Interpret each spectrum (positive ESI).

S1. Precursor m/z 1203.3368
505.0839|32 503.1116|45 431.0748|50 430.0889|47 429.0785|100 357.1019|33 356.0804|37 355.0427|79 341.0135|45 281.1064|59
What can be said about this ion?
Likely siloxane background ion. A better scan would help confirm this. tR 1550 s.

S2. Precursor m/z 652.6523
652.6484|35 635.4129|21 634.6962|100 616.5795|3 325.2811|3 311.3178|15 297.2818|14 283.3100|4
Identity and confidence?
Tentative composition C42H84NO3+. What was isolated is the M+2 isotope of that ion. tR 1521 s.

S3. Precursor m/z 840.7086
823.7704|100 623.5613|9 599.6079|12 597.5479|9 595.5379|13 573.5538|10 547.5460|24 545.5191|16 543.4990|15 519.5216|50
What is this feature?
Tentative composition C53H94NO6+. tR 1560 s.

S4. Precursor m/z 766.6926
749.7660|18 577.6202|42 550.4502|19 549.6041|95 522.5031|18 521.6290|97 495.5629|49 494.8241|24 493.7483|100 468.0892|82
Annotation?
Tentative composition C47H92NO6+. A better scan would help confirm this. tR 1594 s.

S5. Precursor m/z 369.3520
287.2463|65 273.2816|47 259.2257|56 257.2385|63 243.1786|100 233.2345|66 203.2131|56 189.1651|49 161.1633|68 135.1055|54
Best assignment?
Tentative composition C27H45+. A better scan would help confirm this. Some main peaks are unassigned, so the spectrum may be mixed. tR 1518 s.

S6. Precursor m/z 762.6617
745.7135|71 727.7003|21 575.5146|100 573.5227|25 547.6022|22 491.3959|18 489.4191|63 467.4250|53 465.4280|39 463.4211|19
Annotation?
Tentative composition C47H88NO6+. tR 1540 s.

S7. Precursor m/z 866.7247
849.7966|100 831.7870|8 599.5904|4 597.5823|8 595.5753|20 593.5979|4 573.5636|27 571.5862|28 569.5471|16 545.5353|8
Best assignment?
Tentative composition C55H96NO6+. Some main peaks are unassigned, so the spectrum may be mixed. tR 1561 s.

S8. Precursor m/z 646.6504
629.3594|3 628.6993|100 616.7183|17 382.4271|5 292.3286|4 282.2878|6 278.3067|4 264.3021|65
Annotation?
Composition C43H84NO2+; not identified further. A better scan would help confirm this. Some main peaks are unassigned, so the spectrum may be mixed. tR 1543 s.

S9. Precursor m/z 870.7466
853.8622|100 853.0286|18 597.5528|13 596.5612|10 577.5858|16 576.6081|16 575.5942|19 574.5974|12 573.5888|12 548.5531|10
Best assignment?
Tentative composition C55H98NO6+. What was isolated is the M+2 isotope of that ion. tR 1594 s.

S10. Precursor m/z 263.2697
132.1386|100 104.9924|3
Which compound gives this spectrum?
Tentative composition C14H35N2O2+. tR 1557 s.
Annotated peaks: m/z 132.1386 C7H18NO+

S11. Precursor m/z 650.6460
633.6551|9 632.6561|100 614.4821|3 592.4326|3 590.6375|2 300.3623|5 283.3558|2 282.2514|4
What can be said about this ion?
Composition C42H84NO3+; not identified further. A better scan would help confirm this. Some main peaks are unassigned, so the spectrum may be mixed. tR 1525 s.

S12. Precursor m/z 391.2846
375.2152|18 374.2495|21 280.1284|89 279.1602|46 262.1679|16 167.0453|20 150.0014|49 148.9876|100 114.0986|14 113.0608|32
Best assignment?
Tentative composition C24H39O4+. Some main peaks are unassigned, so the spectrum may be mixed. tR 1530 s.

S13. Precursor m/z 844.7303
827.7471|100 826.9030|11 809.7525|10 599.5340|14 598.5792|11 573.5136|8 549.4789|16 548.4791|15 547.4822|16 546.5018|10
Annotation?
Tentative composition C53H96NO6+. What was isolated is the M+2 isotope of that ion. tR 1582 s.

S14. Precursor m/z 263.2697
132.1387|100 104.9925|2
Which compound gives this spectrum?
Tentative composition C14H35N2O2+. tR 1533 s.
Annotated peaks: m/z 132.1387 C7H18NO+

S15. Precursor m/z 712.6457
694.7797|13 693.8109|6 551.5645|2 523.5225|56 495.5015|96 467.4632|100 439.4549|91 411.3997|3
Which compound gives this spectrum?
Composition C43H86NO6+; not identified further. A better scan would help confirm this. tR 1556 s.

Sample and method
MS platform: LTQ Velos ETD
This injection: method: LC-MS/MS lipidomics positive mode; run type: pooled QC
Dataset: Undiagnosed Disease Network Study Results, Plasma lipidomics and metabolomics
